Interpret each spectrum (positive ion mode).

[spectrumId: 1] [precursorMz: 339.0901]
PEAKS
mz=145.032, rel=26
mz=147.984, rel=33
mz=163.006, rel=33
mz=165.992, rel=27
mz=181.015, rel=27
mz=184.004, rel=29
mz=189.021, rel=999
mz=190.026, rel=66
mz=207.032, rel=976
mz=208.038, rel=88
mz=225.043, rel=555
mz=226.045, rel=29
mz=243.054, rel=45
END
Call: Likely siloxane background ion. RT = 4.1 min

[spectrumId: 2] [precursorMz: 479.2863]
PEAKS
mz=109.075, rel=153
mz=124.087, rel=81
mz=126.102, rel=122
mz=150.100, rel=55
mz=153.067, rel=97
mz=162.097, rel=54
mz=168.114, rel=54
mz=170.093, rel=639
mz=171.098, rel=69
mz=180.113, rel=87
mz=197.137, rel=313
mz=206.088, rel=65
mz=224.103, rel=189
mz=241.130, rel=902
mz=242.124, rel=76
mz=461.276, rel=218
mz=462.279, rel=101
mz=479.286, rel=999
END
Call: Precursor loses H2O to 461.276. Fragments: 461.276 C24H37N4O5+, 180.113 C9H14N3O+, 170.093 C7H12N3O2+, 126.102 C6H12N3+. Ion formula probably C24H39N4O6+. RT = 4.2 min

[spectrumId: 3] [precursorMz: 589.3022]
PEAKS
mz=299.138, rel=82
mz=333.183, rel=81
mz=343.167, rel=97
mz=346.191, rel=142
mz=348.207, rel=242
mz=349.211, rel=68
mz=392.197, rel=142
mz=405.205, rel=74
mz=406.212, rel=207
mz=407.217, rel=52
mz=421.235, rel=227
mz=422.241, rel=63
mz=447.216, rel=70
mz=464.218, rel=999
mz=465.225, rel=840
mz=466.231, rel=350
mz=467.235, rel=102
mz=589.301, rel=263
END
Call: Fragments: 465.225 C28H33O6+, 406.212 C24H28N3O3+, 348.207 C22H26N3O+, 346.191 C22H24N3O+, 333.183 C23H25O2+, 299.138 C17H19N2O3+. Likely formula C33H40N4O6 ([M+H]+, ion C33H41N4O6+). Likely class: Tetrapyrroles and derivatives. RT = 4.7 min.
Candidates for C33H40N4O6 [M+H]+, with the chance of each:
- 0.13 CC=C1C(=CC2=NC(=Cc3[nH]c(CC4NC(=O)C(CC)=C4C)c(C)c3CCC(=O)O)C(CCC(=O)O)=C2C)NC(=O)C1C (in silico)
- 0.87 not listed

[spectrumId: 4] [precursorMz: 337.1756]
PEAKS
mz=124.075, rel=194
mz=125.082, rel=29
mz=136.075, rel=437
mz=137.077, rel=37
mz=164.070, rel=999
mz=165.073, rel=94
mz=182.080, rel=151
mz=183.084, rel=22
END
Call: Assigned ions: 164.070 C9H10NO2+, 136.075 C8H10NO+, 124.075 C7H10NO+. Ion formula probably C17H25N2O5+. RT = 3.8 min

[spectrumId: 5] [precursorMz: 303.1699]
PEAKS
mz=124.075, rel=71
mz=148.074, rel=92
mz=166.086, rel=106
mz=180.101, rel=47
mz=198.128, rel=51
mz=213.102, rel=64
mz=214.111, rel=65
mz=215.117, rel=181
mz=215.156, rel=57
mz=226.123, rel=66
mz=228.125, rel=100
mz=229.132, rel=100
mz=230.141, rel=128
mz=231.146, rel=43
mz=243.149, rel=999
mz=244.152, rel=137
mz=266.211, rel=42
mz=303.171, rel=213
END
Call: Precursor loses C2H4O2 to 243.149. Peaks explained: 243.149 C15H19N2O+, 215.117 C13H15N2O+, 213.102 C13H13N2O+, 166.086 C9H12NO2+, 148.074 C9H10NO+, 124.075 C7H10NO+. [M+H]+ of C17H22N2O3; a weak lead is CCC1=C(C)C(=O)NC1=Cc1[nH]c(C)c(CCC(=O)O)c1C or something close to it. Likely class: Tetrapyrroles and derivatives. RT = 4.9 min.
Candidates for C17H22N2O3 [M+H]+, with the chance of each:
- 0.10 CCC1=C(C)C(=O)NC1=Cc1[nH]c(C)c(CCC(=O)O)c1C
- 0.04 CCC1=C(CC)C(=Cc2[nH]cc(CCC(=O)O)c2C)NC1=O
- 0.03 CCC1=C(C)C(=O)NC1=Cc1cc(C)c(CCCC(=O)O)[nH]1
- 0.83 not listed

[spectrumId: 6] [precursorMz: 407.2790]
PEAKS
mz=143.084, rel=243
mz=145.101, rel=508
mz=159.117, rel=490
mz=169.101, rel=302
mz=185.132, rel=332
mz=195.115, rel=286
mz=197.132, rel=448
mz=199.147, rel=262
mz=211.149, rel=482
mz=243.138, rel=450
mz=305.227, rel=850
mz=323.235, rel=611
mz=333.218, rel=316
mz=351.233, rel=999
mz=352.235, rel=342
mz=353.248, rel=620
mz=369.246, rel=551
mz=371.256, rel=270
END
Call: Precursor loses 2 H2O to 371.256. Composition C24H39O5+; not identified further. This scan alone may not settle the call. RT = 4.8 min

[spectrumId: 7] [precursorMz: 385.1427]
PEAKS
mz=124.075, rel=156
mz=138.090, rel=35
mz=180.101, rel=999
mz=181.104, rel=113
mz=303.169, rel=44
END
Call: Tentative formulas, best first: C17H25N2O6S+ 0.33. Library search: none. RT = 3.7 min

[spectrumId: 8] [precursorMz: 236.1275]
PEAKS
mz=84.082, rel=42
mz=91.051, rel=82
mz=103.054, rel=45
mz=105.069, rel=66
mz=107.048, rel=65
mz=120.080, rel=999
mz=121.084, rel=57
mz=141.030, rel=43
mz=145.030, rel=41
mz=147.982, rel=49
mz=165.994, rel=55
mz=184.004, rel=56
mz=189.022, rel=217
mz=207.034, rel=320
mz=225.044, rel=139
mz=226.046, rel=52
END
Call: Ion formula probably C13H18NO3+. The call may need more than this one scan. RT = 4.1 min.
Candidates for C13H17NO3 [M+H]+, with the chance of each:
- 0.36 Phe-C4:0, CCCC(=O)NC(Cc1ccccc1)C(=O)O
- 0.04 2-(2-methylpropanoylamino)-3-phenylpropanoic acid, CC(C)C(=O)NC(Cc1ccccc1)C(=O)O
- 0.60 not listed

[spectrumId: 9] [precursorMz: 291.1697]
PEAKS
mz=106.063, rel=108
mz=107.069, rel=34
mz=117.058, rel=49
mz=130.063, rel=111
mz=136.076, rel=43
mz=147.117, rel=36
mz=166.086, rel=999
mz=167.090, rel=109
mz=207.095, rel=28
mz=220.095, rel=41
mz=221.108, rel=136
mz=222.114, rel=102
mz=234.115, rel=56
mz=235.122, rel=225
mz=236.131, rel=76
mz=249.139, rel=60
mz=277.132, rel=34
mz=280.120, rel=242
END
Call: Ion formula probably C16H23N2O3+. May be an in-source fragment. RT = 5.2 min

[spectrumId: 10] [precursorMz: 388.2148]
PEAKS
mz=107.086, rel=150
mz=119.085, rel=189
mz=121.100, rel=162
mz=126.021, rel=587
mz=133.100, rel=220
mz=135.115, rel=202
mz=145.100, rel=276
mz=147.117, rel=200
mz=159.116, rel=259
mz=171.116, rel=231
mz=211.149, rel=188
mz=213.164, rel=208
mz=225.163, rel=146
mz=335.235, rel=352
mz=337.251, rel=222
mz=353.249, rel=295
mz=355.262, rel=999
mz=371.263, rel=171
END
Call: Fragments with one fitting formula: 171.116 C13H15+, 159.116 C12H15+, 133.100 C10H13+. No confident formula. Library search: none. RT = 4.7 min

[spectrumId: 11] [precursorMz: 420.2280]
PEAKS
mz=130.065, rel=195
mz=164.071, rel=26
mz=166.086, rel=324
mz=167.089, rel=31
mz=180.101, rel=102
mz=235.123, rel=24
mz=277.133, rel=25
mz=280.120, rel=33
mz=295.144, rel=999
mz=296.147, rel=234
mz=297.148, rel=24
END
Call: Main product ions: 295.144 C18H19N2O2+, 166.086 C9H12NO2+, 130.065 C9H8N+. Ion formula probably C25H30N3O3+. RT = 5.1 min

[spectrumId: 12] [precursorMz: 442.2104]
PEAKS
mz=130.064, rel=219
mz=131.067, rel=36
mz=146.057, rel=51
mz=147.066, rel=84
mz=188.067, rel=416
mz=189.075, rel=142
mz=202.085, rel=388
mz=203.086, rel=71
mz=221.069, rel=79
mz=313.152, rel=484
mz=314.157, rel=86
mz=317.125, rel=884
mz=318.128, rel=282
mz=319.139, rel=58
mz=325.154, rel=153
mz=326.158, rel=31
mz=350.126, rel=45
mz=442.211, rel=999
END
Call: Main product ions: 317.125 C18H18N2NaO2+, 313.152 C16H22N2NaO3+. Likely formula C25H29N3O3 ([M+Na]+, ion C25H29N3NaO3+). RT = 5.2 min

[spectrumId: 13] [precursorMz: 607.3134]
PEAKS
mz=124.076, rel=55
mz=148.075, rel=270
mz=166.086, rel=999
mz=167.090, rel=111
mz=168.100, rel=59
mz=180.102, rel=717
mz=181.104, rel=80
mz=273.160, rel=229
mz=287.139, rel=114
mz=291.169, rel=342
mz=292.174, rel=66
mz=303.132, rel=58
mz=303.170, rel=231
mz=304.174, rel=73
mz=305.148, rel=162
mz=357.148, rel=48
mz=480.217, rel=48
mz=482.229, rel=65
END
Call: Likely formula C33H42N4O7 ([M+H]+, ion C33H43N4O7+). Likely class: Tetrapyrroles and derivatives. RT = 4.9 min

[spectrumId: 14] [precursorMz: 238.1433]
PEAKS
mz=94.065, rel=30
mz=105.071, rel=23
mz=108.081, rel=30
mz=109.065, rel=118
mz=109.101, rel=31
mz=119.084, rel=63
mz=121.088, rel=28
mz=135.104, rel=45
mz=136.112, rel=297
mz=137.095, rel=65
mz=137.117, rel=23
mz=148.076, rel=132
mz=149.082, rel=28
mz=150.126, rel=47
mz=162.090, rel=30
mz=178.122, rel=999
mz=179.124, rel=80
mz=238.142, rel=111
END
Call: Precursor loses C2H4O2 to 178.122. Likely formula C13H19NO3 ([M+H]+, ion C13H20NO3+). RT = 5.1 min

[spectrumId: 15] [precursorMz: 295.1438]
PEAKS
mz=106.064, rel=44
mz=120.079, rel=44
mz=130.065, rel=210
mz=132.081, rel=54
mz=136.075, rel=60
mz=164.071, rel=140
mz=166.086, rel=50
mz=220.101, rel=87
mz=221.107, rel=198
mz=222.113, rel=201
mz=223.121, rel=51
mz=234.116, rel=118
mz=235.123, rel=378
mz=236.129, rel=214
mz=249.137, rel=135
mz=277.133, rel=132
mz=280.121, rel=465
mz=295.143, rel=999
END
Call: Precursor loses H2O to 277.133, CH2O2 to 249.137, C2H4O2 to 235.123. Fragment formulas: 235.123 C16H15N2+, 221.107 C15H13N2+, 164.071 C9H10NO2+, 130.065 C9H8N+. Composition C18H19N2O2+; not identified further. Likely class: Indoles and derivatives. RT = 5.2 min

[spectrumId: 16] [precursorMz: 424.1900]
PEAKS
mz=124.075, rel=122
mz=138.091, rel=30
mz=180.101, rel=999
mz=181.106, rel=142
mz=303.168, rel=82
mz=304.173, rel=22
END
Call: Tentative formulas, best first: C20H30N3O5S+ 0.34. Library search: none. RT = 3.7 min

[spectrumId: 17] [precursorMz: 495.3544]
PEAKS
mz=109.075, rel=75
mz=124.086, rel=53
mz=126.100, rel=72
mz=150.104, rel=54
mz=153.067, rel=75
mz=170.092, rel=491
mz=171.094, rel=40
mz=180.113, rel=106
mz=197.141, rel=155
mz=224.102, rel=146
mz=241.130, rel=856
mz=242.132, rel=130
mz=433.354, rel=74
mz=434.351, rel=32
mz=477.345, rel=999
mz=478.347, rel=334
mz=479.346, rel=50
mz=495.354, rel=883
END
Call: Ion formula probably C26H47N4O5+. This scan alone may not settle the call. RT = 4.9 min.
Candidates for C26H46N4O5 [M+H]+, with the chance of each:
- 0.06 Cn1cncc1CC(NC(=O)CCNC(=O)CCCCCCCCCCCCCCCO)C(=O)O (in silico)
- 0.05 CCCCCCCCCCCCCC(O)CC(=O)NCCC(=O)NC(Cc1cncn1C)C(=O)O (in silico)
- 0.89 not listed

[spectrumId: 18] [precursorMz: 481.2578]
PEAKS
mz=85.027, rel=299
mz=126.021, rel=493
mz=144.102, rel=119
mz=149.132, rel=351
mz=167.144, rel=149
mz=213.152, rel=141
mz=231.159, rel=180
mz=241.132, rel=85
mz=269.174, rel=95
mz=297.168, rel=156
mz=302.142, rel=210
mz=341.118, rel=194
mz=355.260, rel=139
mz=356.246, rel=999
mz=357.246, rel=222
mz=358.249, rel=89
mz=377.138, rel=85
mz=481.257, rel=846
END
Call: Composition C21H41N2O8S+; not identified further. This scan alone may not settle the call. RT = 3.7 min

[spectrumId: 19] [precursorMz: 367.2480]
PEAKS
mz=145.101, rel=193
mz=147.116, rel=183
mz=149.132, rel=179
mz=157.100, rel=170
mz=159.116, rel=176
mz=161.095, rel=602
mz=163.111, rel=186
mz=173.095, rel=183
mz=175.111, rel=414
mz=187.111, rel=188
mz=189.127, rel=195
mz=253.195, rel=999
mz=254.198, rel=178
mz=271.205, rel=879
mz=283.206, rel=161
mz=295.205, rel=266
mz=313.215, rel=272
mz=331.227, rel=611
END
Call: Precursor loses 2 H2O to 331.227, 3 H2O to 313.215. Assigned ions: 331.227 C21H31O3+, 313.215 C21H29O2+, 271.205 C19H27O+, 253.195 C19H25+, 175.111 C12H15O+, 161.095 C11H13O+. [M+H]+ of C21H34O5; best candidate, uncertain: Cortolone, CC12CCC(O)CC1CCC1C2C(=O)CC2(C)C1CCC2(O)C(O)CO. Likely class: Steroids and steroid derivatives. RT = 4.4 min.
Candidates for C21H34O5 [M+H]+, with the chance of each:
- 0.56 Cortolone, CC12CCC(O)CC1CCC1C2C(=O)CC2(C)C1CCC2(O)C(O)CO
- 0.44 not listed

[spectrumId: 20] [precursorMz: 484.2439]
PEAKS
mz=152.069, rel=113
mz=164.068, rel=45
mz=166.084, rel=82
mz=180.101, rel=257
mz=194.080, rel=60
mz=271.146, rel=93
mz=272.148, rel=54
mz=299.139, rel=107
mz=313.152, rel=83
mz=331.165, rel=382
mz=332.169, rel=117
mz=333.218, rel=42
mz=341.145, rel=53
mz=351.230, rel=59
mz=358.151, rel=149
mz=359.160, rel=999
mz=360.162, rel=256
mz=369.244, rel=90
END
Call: Assigned ions: 359.160 C19H23N2O5+, 331.165 C18H23N2O4+, 313.152 C18H21N2O3+, 299.139 C17H19N2O3+, 180.101 C10H14NO2+, 152.069 C8H10NO2+. Ion formula probably C26H34N3O6+. RT = 4.6 min

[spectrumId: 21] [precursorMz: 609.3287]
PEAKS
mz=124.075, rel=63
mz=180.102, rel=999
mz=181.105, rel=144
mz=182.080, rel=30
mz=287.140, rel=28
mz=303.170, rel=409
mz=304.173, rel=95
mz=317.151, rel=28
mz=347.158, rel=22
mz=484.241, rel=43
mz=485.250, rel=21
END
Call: Fragment formulas: 484.241 C26H34N3O6+, 303.170 C17H23N2O3+, 180.102 C10H14NO2+, 124.075 C7H10NO+. Likely formula C33H44N4O7 ([M+H]+, ion C33H45N4O7+). Likely class: Tetrapyrroles and derivatives. RT = 4.6 min.
Candidates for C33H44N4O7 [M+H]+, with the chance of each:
- 0.30 CCC1=C(C)C(Cc2[nH]c(Cc3[nH]c(CC4NC(=O)C(C)=C4CCO)c(C)c3CCC(=O)O)c(CCC(=O)O)c2C)NC1=O
- 0.04 CC=C1C(=O)NC(Cc2[nH]c(Cc3[nH]c(=CC4NC(=O)C(C)C4CC)c(=CO)c3CCC(=O)O)c(CCC(=O)O)c2C)C1C
- 0.04 CCC1C(=O)NC(Cc2[nH]c(Cc3[nH]c(C=C4NC(=O)C(C)C4CC)c(C)c3CCC(=O)O)c(CCC(=O)O)c2C)C1=CO
- 0.62 not listed

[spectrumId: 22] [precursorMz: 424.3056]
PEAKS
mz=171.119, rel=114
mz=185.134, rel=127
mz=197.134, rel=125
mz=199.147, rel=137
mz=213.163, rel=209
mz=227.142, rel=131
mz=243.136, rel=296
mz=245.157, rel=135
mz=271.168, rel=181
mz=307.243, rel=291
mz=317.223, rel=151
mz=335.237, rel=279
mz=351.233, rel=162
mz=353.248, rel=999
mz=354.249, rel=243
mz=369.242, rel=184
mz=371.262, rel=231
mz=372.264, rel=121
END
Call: Composition C24H42NO5+; not identified further. This scan alone may not settle the call. RT = 5.0 min

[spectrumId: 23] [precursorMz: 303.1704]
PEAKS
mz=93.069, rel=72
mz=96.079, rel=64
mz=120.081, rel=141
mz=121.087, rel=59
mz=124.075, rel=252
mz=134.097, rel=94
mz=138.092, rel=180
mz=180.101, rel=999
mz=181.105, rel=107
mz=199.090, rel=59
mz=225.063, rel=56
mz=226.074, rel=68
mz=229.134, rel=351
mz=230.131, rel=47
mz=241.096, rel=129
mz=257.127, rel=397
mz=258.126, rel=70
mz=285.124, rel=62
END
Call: Precursor loses C2H6O to 257.127. Fragment formulas: 257.127 C15H17N2O2+, 180.101 C10H14NO2+. Ion formula probably C17H23N2O3+. RT = 4.0 min

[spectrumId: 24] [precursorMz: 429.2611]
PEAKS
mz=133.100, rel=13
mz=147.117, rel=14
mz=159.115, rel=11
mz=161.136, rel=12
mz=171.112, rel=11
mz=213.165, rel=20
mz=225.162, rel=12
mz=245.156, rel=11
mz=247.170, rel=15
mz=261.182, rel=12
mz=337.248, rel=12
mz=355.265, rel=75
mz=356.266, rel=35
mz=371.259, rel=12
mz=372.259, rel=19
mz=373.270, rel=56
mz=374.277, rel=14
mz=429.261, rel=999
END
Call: Composition C24H38NaO5+; not identified further. This scan alone may not settle the call. RT = 5.3 min

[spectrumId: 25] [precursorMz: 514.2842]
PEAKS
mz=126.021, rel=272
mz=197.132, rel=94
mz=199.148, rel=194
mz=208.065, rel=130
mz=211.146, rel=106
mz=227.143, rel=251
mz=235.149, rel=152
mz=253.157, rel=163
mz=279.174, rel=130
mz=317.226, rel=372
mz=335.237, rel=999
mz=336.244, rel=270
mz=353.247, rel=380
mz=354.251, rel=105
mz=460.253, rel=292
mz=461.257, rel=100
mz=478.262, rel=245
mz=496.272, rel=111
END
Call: Precursor loses H2O to 496.272, 2 H2O to 478.262. Main product ions: 353.247 C24H33O2+, 335.237 C24H31O+, 317.226 C24H29+, 126.021 C2H8NO3S+. [M+H]+ of C26H43NO7S; best candidate, uncertain: 7-oxo-taurodeoxycholate, CC(CCC(=O)NCCS(=O)(=O)O)C1CCC2C3C(=O)CC4CC(O)CCC4(C)C3CC(O)C12C. Likely class: Steroids and steroid derivatives. RT = 4.3 min.
Candidates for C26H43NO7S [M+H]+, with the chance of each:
- 0.69 7-oxo-taurodeoxycholate, CC(CCC(=O)NCCS(=O)(=O)O)C1CCC2C3C(=O)CC4CC(O)CCC4(C)C3CC(O)C12C
- 0.31 not listed

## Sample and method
Sample origin: Acinonyx jubatus
MS platform: maXis
Study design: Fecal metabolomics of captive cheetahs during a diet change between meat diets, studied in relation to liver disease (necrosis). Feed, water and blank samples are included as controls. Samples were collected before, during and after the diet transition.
Material: feces
Health: healthy
Method: C18 positive ESI maXis
Treatment: diet change to new meat diet
Time: DAY 52
Title: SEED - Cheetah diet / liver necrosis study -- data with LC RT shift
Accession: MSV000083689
